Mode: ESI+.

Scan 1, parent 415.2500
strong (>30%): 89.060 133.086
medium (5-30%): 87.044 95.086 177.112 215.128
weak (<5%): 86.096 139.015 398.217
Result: By mass alone: 95.086 C7H11+, 89.060 C4H9O2+, 87.044 C4H7O2+. Commonly read as 89.060 (polyethylene glycol unit), though other structures fit. RT 103 s.

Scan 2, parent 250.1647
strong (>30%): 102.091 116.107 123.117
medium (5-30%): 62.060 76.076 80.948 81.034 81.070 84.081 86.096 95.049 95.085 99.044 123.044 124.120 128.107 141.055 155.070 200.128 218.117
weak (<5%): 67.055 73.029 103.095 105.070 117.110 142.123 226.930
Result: Best ion formula, uncertain: C11H24NO5+. (p = 0.83). RT 98 s.
Peak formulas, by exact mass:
- 200.128 C10H18NO3+ (loss of CH6O2)
- 155.070 C8H11O3+ (loss of C3H13NO2)
- 123.117 C9H15+
- 123.044 C7H7O2+
- 105.070 C8H9+
- 99.044 C5H7O2+
- 95.085 C7H11+
- 95.049 C6H7O+
- 81.070 C6H9+
- 81.034 C5H5O+
- 73.029 C3H5O2+
- 67.055 C5H7+

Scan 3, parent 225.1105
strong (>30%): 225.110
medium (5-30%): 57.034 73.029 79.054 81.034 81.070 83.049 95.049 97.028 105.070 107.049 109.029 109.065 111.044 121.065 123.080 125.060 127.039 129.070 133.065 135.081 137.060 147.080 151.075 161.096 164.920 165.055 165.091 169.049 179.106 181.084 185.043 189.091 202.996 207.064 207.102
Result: Best ion formula, uncertain: C10H18NaO4+. This spectrum alone may not be enough to confirm it. (p = 0.71). RT 95 s.
Peak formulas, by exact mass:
- 225.110 precursor
- 181.084 C8H14NaO3+ (loss of C2H4O)
- 165.091 C10H13O2+ (loss of H5NaO2)
- 151.075 C9H11O2+ (loss of CH7NaO2)
- 147.080 C10H11O+ (loss of H7NaO3)
- 137.060 C8H9O2+ (loss of C2H9NaO2)
- 135.081 C9H11O+ (loss of CH7NaO3)
- 133.065 C9H9O+ (loss of CH9NaO3)
- 129.070 C10H9+ (loss of H9NaO4)
- 127.039 C6H7O3+ (loss of C4H11NaO)
- 125.060 C7H9O2+
- 123.080 C8H11O+
- 121.065 C8H9O+
- 111.044 C6H7O2+
- 109.065 C7H9O+
- 109.029 C6H5O2+
- 107.049 C7H7O+
- 105.070 C8H9+
- 97.028 C5H5O2+
- 95.049 C6H7O+
- 83.049 C5H7O+
- 81.070 C6H9+
- 81.034 C5H5O+
- 79.054 C6H7+
- 73.029 C3H5O2+
- 57.034 C3H5O+

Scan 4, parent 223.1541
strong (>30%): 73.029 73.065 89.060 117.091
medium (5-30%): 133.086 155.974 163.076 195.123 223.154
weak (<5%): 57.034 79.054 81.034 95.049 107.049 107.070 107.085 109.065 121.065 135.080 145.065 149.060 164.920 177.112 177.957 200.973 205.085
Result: [M+H]+ of C10H22O5; a weak lead is 3,6,9,12-Tetraoxatetradecan-1-ol, CCOCCOCCOCCOCCO or something close to it. Likely class: Organooxygen compounds. (p = 0.51). RT 105 s.
Ranked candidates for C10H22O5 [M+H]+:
- 3,6,9,12-Tetraoxatetradecan-1-ol, CCOCCOCCOCCOCCO (0.44)
- none of these (0.56)
Peak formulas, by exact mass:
- 223.154 precursor
- 195.123 C8H19O5+ (loss of C2H4)
- 121.065 C8H9O+
- 117.091 C6H13O2+
- 107.070 C4H11O3+
- 107.049 C7H7O+
- 89.060 C4H9O2+
- 81.034 C5H5O+
- 73.065 C4H9O+
- 73.029 C3H5O2+

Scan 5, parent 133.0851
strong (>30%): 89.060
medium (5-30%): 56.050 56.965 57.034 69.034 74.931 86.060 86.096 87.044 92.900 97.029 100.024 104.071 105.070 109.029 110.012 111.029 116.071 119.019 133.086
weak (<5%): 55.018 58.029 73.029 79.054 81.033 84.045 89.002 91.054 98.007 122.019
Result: By mass alone: 104.071 C4H10NO2+, 89.060 C4H9O2+, 87.044 C4H7O2+, 86.060 C4H8NO+, 57.034 C3H5O+, 56.050 C3H6N+. Commonly read as 89.060 (polyethylene glycol unit), though other structures fit. RT 100 s.

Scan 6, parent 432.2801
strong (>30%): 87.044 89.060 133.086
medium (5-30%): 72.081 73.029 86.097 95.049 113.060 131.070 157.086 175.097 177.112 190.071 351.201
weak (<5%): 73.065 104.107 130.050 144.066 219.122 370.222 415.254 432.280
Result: [M+NH4]+ of C18H38O10, probably Nonaethylene glycol, OCCOCCOCCOCCOCCOCCOCCOCCOCCO. Likely class: Organooxygen compounds. (p = 0.76). RT 104 s.
Ranked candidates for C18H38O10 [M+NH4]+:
- Nonaethylene glycol, OCCOCCOCCOCCOCCOCCOCCOCCOCCO (0.76)
- none of these (0.24)
Peak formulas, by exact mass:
- 432.280 precursor
- 351.201 C16H31O8+ (loss of C2H11NO2)
- 190.071 C7H12NO5+
- 177.112 C8H17O4+ (piece *CCOCCOCCOCCO)
- 175.097 C8H15O4+
- 157.086 C8H13O3+
- 131.070 C6H11O3+
- 113.060 C6H9O2+
- 95.049 C6H7O+
- 89.060 C4H9O2+ (piece *CCOCCO)
- 87.044 C4H7O2+
- 73.029 C3H5O2+

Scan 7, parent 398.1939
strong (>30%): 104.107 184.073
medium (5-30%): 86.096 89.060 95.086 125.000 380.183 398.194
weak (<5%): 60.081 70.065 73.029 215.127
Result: Tentatively the lipid LPC 8:1;O (C16H32NO8P, [M+H]+). (p = 0.53). RT 99 s.
Peak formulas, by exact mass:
- 398.194 precursor
- 380.183 C16H31NO7P+ (loss of H2O)
- 215.127 C11H19O4+
- 184.073 C5H15NO4P+
- 125.000 C2H6O4P+
- 104.107 C5H14NO+
- 95.086 C7H11+
- 89.060 C4H9O2+
- 86.096 C5H12N+
- 60.081 C3H10N+

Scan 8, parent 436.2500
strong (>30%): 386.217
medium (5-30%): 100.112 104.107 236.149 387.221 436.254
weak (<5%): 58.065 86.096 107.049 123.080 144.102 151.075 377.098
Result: By mass alone: 104.107 C5H14NO+, 100.112 C6H14N+. RT 99 s.

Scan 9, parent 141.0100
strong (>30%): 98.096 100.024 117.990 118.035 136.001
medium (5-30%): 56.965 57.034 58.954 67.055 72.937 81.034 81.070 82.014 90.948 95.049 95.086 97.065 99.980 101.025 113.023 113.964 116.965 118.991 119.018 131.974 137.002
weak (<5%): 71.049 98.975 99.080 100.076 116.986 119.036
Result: By mass alone: 81.034 C5H5O+. RT 104 s.

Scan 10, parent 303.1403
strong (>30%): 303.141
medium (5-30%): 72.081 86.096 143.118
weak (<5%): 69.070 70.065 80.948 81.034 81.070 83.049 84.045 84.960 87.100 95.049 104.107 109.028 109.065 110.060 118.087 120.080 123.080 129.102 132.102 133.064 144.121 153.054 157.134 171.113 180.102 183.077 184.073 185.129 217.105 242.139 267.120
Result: Losses from the precursor: 2 H2O to 267.120. By mass alone: 109.065 C7H9O+, 86.096 C5H12N+, 81.034 C5H5O+, 72.081 C4H10N+, 70.065 C4H8N+. Commonly read as 70.065 (proline immonium), though other structures fit. RT 99 s.

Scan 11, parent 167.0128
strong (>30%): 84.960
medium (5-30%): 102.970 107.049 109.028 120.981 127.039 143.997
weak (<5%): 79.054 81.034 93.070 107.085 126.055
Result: Likely calcium adduct ion: CaC5H7N2O2+. (p = 0.61). RT 95 s.

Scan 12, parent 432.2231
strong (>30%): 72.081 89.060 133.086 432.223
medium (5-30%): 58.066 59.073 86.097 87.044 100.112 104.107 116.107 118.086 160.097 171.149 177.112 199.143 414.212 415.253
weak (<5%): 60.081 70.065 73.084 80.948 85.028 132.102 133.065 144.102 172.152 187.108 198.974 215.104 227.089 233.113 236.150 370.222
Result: Best ion formula, uncertain: C20H34NO9+. This spectrum alone may not be enough to confirm it. (p = 0.60). RT 98 s.
Peak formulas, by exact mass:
- 432.223 precursor
- 414.212 C20H32NO8+ (loss of H2O)
- 370.222 C19H32NO6+ (loss of CH2O3)
- 236.150 C10H22NO5+
- 177.112 C8H17O4+
- 160.097 C7H14NO3+
- 133.065 C9H9O+
- 89.060 C4H9O2+
- 87.044 C4H7O2+
- 85.028 C4H5O2+

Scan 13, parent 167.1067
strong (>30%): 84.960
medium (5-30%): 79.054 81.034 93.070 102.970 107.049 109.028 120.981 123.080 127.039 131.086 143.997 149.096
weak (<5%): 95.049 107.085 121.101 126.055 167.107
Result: Ion formula C10H15O2+; adduct and structure open. Some main peaks are unassigned, so the spectrum may be mixed. RT 103 s.

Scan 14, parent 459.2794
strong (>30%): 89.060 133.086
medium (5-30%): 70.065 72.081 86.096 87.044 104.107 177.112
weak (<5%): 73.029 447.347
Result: By mass alone: 104.107 C5H14NO+, 89.060 C4H9O2+, 87.044 C4H7O2+, 86.096 C5H12N+, 72.081 C4H10N+, 70.065 C4H8N+. Commonly read as 89.060 (polyethylene glycol unit), though other structures fit. RT 98 s.

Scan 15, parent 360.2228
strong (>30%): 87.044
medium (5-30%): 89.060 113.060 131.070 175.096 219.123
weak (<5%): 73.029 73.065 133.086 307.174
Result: Best ion formula, uncertain: C14H34NO9+. (p = 0.58). RT 95 s.
Peak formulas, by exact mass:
- 307.174 C14H27O7+ (loss of 2 H2O + NH3)
- 175.096 C8H15O4+
- 131.070 C6H11O3+
- 113.060 C6H9O2+
- 89.060 C4H9O2+
- 87.044 C4H7O2+

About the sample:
Source given for the study: environmental samples
Mass spectrometer: Q Exactive
Study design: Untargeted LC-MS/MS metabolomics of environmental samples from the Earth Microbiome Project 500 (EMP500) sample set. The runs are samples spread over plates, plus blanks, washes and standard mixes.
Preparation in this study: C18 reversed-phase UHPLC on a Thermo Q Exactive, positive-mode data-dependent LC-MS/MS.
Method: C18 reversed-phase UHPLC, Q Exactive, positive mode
Study: EMP 500 Metabolomics
Tags: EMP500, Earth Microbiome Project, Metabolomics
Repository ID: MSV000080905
